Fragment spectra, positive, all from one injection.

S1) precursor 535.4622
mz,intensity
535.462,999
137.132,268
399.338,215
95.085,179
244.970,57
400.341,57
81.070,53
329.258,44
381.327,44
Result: Assigned ions: 399.338 C26H43N2O+, 95.085 C7H11+, 81.070 C6H9+. C36H59N2O+; most likely C36H58N2O as [M+H]+. No structure assigned. RT 14.1 min.

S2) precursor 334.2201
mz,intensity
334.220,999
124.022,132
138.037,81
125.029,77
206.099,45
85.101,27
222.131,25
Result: Assigned ions: 206.099 C12H16NS+, 138.037 C7H8NS+, 124.022 C6H6NS+, 85.101 C6H13+. Tentative composition C20H32NOS+. RT 13.9 min.

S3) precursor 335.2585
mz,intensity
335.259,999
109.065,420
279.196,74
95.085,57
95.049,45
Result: Mass differences fit C4H8 to 279.196. Main product ions: 279.196 C17H27O3+, 109.065 C7H9O+, 95.085 C7H11+, 95.049 C6H7O+. C21H35O3+; most likely C21H34O3 as [M+H]+. No structure assigned. RT 14.3 min.

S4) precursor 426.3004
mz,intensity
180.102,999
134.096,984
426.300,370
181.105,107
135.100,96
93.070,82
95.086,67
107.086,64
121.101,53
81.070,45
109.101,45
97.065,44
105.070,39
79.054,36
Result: Assigned ions: 180.102 C10H14NO2+, 134.096 C9H12N+. C27H40NO3+; most likely C27H39NO3 as [M+H]+. No structure assigned. RT 13.9 min.
Possible structures for C27H39NO3 [M+H]+ (probability): Spongidepsin, C#CCCCC1CC(C)CCC(C)CC(C)C(=O)N(C)C(Cc2ccccc2)C(=O)O1, p=0.44 | not listed, p=0.56

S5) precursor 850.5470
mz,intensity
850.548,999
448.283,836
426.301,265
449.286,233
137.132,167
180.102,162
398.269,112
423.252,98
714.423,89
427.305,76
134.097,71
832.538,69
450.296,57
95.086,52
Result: Low-mass fragments fit 134.097 C9H12N+, 95.086 C7H11+. RT 13.9 min.

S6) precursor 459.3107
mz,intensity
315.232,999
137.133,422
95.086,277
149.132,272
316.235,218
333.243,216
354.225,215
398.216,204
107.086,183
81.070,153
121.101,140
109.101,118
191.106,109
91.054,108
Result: Peaks explained: 333.243 C21H33O3+, 315.232 C21H31O2+, 149.132 C11H17+, 107.086 C8H11+, 95.086 C7H11+, 81.070 C6H9+. C28H43O5+; most likely C28H42O5 as [M+H]+. No structure assigned. RT 14.1 min.
Possible structures for C28H42O5 [M+H]+ (probability): Chaxine B, CC(C)C(C)C=CC(C)C1CCC2C(=CC(=O)OC3(C)CCC(O)CC3=O)C(=O)CCC21C, p=0.19 | CC(C)C(C)C=CC(C)C1CCC2C(=CC(=O)OC3CCC(C)(O)C(=O)C3)C(=O)CCC21C, p=0.13 | not listed, p=0.68

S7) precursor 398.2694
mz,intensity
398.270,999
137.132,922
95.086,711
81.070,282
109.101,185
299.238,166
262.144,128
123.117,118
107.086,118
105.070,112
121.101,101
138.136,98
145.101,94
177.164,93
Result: C25H36NO3+; most likely C25H35NO3 as [M+H]+. No structure assigned. RT 14.2 min.

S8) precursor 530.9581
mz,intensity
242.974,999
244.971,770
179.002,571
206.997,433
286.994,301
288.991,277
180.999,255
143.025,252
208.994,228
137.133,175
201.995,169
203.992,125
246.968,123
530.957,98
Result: Unassigned. RT 14.0 min.

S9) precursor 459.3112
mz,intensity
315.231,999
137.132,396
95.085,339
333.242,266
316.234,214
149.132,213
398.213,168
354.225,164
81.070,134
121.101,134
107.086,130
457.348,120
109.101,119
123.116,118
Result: Assigned ions: 333.242 C21H33O3+, 315.231 C21H31O2+, 149.132 C11H17+, 95.085 C7H11+. C28H43O5+; most likely C28H42O5 as [M+H]+. No structure assigned. Likely class: Prenol lipids. RT 14.2 min.
Possible structures for C28H42O5 [M+H]+ (probability): Chaxine B, CC(C)C(C)C=CC(C)C1CCC2C(=CC(=O)OC3(C)CCC(O)CC3=O)C(=O)CCC21C, p=0.19 | CC(C)C(C)C=CC(C)C1CCC2C(=CC(=O)OC3CCC(C)(O)C(=O)C3)C(=O)CCC21C, p=0.13 | not listed, p=0.68

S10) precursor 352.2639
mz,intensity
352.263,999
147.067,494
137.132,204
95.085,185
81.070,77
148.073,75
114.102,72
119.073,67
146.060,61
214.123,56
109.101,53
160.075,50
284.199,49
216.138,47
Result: Fragment formulas: 146.060 C9H8NO+, 95.085 C7H11+, 81.070 C6H9+. C24H34NO+; most likely C24H33NO as [M+H]+. No structure assigned. RT 13.8 min.

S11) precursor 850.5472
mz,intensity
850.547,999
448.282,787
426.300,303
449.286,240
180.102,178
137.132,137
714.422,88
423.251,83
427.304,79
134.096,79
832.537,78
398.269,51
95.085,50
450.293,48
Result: Low-mass fragments fit 134.096 C9H12N+, 95.085 C7H11+. RT 13.9 min.

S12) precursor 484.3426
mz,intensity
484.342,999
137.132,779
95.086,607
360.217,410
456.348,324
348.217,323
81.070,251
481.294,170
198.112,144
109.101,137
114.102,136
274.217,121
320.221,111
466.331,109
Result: Mass differences fit H2O to 466.331, CO to 456.348. Assigned ions: 360.217 C21H30NO4+, 95.086 C7H11+. C30H46NO4+; most likely C30H45NO4 as [M+H]+. No structure assigned. RT 14.2 min.

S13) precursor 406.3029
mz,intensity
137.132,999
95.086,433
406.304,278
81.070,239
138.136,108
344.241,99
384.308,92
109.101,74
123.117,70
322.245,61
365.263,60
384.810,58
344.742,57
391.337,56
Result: Low-mass fragments fit 109.101 C8H13+, 95.086 C7H11+, 81.070 C6H9+. RT 14.0 min.

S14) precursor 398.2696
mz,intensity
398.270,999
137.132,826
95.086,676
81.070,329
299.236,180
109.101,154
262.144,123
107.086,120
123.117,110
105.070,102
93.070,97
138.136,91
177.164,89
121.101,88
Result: Main product ions: 299.236 C21H31O+, 95.086 C7H11+, 81.070 C6H9+. C25H36NO3+; most likely C25H35NO3 as [M+H]+. No structure assigned. Likely class: Prenol lipids. RT 14.3 min.

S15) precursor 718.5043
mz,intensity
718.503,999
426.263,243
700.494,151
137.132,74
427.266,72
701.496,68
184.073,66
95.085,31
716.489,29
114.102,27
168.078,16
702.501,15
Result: Mass differences fit H2O to 700.494. Formula candidates: C45H68NO6+ (score 0.56, explains 89%); C38H73NO9P+ (score 0.42, explains 94%). The first would be C45H67NO6 as [M+H]+. If C45H68NO6+: assigned ions: 700.494 C45H66NO5+, 426.263 C26H36NO4+. RT 14.2 min.

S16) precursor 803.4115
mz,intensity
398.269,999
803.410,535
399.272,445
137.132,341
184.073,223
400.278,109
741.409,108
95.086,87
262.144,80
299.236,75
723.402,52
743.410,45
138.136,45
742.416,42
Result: Low-mass fragments fit 95.086 C7H11+. RT 13.8 min.

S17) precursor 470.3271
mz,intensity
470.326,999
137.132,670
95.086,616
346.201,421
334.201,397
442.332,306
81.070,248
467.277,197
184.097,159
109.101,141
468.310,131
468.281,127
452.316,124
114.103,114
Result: Mass differences fit H2O to 452.316, CO to 442.332. Main product ions: 442.332 C28H44NO3+, 346.201 C20H28NO4+, 334.201 C19H28NO4+, 184.097 C9H14NO3+, 95.086 C7H11+, 81.070 C6H9+. Tentative composition C29H44NO4+. RT 13.8 min.

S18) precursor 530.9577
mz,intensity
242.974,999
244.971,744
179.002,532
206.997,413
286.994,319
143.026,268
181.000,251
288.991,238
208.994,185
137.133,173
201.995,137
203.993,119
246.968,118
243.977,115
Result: Unknown. RT 14.0 min.

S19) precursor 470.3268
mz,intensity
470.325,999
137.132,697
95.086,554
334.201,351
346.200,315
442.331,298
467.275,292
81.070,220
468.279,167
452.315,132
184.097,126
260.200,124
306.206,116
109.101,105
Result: Mass differences fit H2O to 452.315, CO to 442.331. Assigned ions: 346.200 C20H28NO4+, 334.201 C19H28NO4+, 95.086 C7H11+. Tentative composition C29H44NO4+. RT 13.8 min.

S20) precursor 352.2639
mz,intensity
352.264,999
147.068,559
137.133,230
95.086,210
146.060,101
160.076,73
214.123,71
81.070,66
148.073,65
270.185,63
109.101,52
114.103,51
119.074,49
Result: Fragment formulas: 146.060 C9H8NO+, 95.086 C7H11+. C24H34NO+; most likely C24H33NO as [M+H]+. No structure assigned. RT 13.8 min.

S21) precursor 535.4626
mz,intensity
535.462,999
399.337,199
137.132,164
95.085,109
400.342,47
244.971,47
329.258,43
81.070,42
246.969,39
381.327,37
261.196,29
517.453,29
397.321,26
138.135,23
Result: Mass differences fit H2O to 517.453. Fragment formulas: 399.337 C26H43N2O+, 381.327 C26H41N2+, 329.258 C21H33N2O+, 261.196 C16H25N2O+, 95.085 C7H11+, 81.070 C6H9+. C36H59N2O+; most likely C36H58N2O as [M+H]+. No structure assigned. RT 14.1 min.

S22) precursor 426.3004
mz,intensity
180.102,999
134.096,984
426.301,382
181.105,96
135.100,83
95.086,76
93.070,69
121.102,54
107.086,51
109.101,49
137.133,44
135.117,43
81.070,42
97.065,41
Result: Fragment formulas: 180.102 C10H14NO2+, 134.096 C9H12N+, 109.101 C8H13+, 107.086 C8H11+, 95.086 C7H11+, 93.070 C7H9+. C27H40NO3+; most likely C27H39NO3 as [M+H]+. No structure assigned. RT 13.9 min.
Possible structures for C27H39NO3 [M+H]+ (probability): Spongidepsin, C#CCCCC1CC(C)CCC(C)CC(C)C(=O)N(C)C(Cc2ccccc2)C(=O)O1, p=0.44 | not listed, p=0.56

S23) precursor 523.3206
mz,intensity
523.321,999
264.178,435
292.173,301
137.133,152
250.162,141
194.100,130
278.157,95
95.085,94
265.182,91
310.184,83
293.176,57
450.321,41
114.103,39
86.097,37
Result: Low-mass fragments fit 95.085 C7H11+, 86.097 C5H12N+. Formula candidates: C28H47N2O5S+ (score 0.19, explains 100%). RT 14.1 min.

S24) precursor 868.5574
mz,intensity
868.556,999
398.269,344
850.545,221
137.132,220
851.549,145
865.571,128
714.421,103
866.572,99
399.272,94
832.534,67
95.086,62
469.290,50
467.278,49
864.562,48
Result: Mass differences fit H2O to 850.545, 2 H2O to 832.534. Low-mass fragments fit 95.086 C7H11+. RT 13.8 min.

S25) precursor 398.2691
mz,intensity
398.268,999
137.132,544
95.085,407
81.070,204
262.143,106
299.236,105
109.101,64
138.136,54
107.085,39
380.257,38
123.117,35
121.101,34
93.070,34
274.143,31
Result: Assigned ions: 299.236 C21H31O+, 262.143 C15H20NO3+, 109.101 C8H13+, 107.085 C8H11+, 95.085 C7H11+, 81.070 C6H9+. C25H36NO3+; most likely C25H35NO3 as [M+H]+. No structure assigned. Likely class: Prenol lipids. RT 13.8 min.

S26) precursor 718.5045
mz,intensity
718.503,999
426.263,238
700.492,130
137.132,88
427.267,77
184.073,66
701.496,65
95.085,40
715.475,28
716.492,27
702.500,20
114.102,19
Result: Mass differences fit H2O to 700.492. Low-mass fragments fit 95.085 C7H11+. RT 14.2 min.

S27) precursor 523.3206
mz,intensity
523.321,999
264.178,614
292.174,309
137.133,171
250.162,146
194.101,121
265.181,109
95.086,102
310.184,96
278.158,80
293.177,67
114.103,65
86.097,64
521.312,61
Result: Low-mass fragments fit 95.086 C7H11+, 86.097 C5H12N+. Formula candidates: C28H47N2O5S+ (score 0.17, explains 96%). RT 14.1 min.

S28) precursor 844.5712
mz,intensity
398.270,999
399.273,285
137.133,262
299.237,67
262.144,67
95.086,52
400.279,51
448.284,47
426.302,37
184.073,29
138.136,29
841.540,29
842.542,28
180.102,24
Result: Low-mass fragments fit 95.086 C7H11+. RT 13.9 min.

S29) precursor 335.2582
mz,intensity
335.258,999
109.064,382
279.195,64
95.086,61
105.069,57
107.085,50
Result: Mass differences fit C4H8 to 279.195. Main product ions: 279.195 C17H27O3+, 109.064 C7H9O+, 107.085 C8H11+, 105.069 C8H9+, 95.086 C7H11+. C21H35O3+; most likely C21H34O3 as [M+H]+. No structure assigned. RT 14.2 min.

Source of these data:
Species: Dictyonella (sponge)
Sample: extract: dichloromethane-methanol (1:1); material: frozen sponge tissue; method: C18 reversed phase, positive ESI, Bruker ImpactII Qq-TOF; setting: Solomon Islands
Title: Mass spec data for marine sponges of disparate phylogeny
Tags: Marine sponge, Natural products
Accession: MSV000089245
